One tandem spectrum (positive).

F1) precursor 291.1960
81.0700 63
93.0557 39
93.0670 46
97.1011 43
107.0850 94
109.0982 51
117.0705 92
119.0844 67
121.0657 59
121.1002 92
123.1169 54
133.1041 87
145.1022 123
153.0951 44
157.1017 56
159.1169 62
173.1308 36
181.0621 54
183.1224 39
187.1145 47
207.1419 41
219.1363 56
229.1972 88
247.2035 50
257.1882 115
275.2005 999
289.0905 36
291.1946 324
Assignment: Composition C18H27O3+; not identified further. Elutes at 384 s.

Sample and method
Sample origin: Citrus sinensis
Mass spectrometer: maXis 4G
Preparation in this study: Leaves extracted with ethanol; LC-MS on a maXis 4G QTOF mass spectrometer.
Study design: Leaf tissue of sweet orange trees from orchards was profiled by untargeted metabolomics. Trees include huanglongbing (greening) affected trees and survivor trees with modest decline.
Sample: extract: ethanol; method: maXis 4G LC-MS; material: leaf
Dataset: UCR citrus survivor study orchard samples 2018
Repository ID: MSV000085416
